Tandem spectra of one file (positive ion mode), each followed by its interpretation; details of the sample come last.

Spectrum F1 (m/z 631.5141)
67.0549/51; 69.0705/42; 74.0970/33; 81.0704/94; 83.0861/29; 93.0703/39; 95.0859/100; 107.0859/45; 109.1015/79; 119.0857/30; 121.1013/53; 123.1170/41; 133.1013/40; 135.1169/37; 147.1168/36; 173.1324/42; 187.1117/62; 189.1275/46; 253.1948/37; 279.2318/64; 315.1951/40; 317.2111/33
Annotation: Fragments with one fitting formula: 119.0857 C9H11+, 109.1015 C8H13+, 107.0859 C8H11+, 95.0859 C7H11+, 93.0703 C7H9+, 83.0861 C6H11+, 81.0704 C6H9+. RT = 570 s

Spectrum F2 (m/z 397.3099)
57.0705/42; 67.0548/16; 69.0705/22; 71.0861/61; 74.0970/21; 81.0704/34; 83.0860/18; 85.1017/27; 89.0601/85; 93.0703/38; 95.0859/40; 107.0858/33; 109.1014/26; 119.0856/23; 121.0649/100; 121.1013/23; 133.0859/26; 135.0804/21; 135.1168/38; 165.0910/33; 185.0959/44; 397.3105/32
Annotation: Best ion formula, uncertain: C27H41O2+. Estimated probability 0.59. RT = 571 s.
Annotated peaks: m/z 397.3105 precursor | m/z 185.0959 C13H13O+ | m/z 165.0910 C10H13O2+ | m/z 135.0804 C9H11O+ | m/z 121.0649 C8H9O+ | m/z 119.0856 C9H11+ | m/z 109.1014 C8H13+ | m/z 107.0858 C8H11+ | m/z 95.0859 C7H11+ | m/z 93.0703 C7H9+ | m/z 85.1017 C6H13+ | m/z 83.0860 C6H11+ | m/z 81.0704 C6H9+ | m/z 71.0861 C5H11+ | m/z 69.0705 C5H9+ | m/z 67.0548 C5H7+ | m/z 57.0705 C4H9+

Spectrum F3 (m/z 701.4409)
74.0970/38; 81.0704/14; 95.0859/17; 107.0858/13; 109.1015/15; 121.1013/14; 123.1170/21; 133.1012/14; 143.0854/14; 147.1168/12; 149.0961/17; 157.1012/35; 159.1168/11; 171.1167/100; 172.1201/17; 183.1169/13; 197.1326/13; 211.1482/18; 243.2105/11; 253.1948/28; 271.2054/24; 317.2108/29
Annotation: Fragments with one fitting formula: 143.0854 C11H11+, 109.1015 C8H13+, 107.0858 C8H11+, 95.0859 C7H11+, 81.0704 C6H9+. RT = 572 s

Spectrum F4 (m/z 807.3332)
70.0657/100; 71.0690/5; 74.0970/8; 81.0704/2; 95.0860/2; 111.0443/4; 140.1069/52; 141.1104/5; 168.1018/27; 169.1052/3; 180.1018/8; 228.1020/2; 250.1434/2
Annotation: Fragments with one fitting formula: 140.1069 C8H14NO+, 74.0970 C4H12N+. RT = 572 s

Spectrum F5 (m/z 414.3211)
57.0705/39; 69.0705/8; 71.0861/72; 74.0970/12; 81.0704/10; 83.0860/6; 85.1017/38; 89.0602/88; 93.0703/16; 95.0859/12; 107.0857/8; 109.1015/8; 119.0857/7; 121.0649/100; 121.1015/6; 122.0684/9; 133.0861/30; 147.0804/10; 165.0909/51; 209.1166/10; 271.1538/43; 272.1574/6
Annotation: [M+NH4]+ of C23H40O5; a weak lead is nonoxynol 4, CCCCCCCCCc1ccc(OCCOCCOCCOCCO)cc1 or something close to it. Estimated probability 0.50. RT = 573 s.
Possible structures for C23H40O5 [M+NH4]+ (probability): CCCCCCC(C)(C)c1ccc(OCCOCCOCCOCCO)cc1, p=0.30 | nonoxynol 4, CCCCCCCCCc1ccc(OCCOCCOCCOCCO)cc1, p=0.19 | something else, p=0.51
Annotated peaks: m/z 271.1538 C14H23O5+ | m/z 209.1166 C12H17O3+ | m/z 165.0909 C10H13O2+ | m/z 147.0804 C10H11O+ | m/z 121.0649 C8H9O+ | m/z 119.0857 C9H11+ | m/z 109.1015 C8H13+ | m/z 107.0857 C8H11+ | m/z 95.0859 C7H11+ | m/z 93.0703 C7H9+ | m/z 85.1017 C6H13+ | m/z 83.0860 C6H11+ | m/z 81.0704 C6H9+ | m/z 71.0861 C5H11+ | m/z 69.0705 C5H9+ | m/z 57.0705 C4H9+

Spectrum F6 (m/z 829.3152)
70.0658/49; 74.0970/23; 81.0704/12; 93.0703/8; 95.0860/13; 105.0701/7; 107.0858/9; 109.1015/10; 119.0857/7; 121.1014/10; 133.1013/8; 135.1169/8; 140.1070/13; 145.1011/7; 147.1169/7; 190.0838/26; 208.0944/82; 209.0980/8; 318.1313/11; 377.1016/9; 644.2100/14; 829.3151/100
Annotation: Fragments with one fitting formula: 140.1070 C8H14NO+, 119.0857 C9H11+, 109.1015 C8H13+, 107.0858 C8H11+, 105.0701 C8H9+, 95.0860 C7H11+, 93.0703 C7H9+, 81.0704 C6H9+. RT = 573 s

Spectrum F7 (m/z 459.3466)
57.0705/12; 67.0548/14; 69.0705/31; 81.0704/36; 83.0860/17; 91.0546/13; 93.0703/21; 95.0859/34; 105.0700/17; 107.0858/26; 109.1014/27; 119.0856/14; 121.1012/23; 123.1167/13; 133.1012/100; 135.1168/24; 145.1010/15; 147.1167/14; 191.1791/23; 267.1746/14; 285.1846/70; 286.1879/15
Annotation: Ion C29H47O4+, likely [M+H]+ of C29H46O4; structure open. Estimated probability 0.84. RT = 575 s.
Annotated peaks: m/z 285.1846 C19H25O2+ | m/z 191.1791 C14H23+ | m/z 119.0856 C9H11+ | m/z 109.1014 C8H13+ | m/z 107.0858 C8H11+ | m/z 105.0700 C8H9+ | m/z 95.0859 C7H11+ | m/z 93.0703 C7H9+ | m/z 91.0546 C7H7+ | m/z 83.0860 C6H11+ | m/z 81.0704 C6H9+ | m/z 69.0705 C5H9+ | m/z 67.0548 C5H7+ | m/z 57.0705 C4H9+

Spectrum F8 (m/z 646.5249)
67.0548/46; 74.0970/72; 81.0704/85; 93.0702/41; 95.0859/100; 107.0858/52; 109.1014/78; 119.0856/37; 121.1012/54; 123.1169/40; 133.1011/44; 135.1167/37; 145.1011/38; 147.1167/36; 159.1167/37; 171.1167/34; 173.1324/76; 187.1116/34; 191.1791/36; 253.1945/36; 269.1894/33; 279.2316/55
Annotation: Best ion formula, uncertain: C36H72NO8+. This ion alone may not settle the call. Estimated probability 0.79. RT = 575 s.
Annotated peaks: m/z 279.2316 C18H31O2+ | m/z 269.1894 C19H25O+ | m/z 253.1945 C19H25+ | m/z 191.1791 C14H23+ | m/z 187.1116 C13H15O+ | m/z 119.0856 C9H11+ | m/z 109.1014 C8H13+ | m/z 107.0858 C8H11+ | m/z 95.0859 C7H11+ | m/z 93.0702 C7H9+ | m/z 81.0704 C6H9+ | m/z 74.0970 C4H12N+ | m/z 67.0548 C5H7+

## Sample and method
Source given for the study: environmental samples
MS platform: Q Exactive HF
Study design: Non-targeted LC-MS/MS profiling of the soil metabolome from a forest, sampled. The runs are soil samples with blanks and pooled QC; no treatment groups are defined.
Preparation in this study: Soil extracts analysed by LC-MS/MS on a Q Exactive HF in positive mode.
Material: forest soil
Method: positive mode LC-MS/MS, Q Exactive HF
Setting: forest
Project: Tuebingen Forest Soil Meta-Metabolome
Tags: Soil, Meta-Metabolome
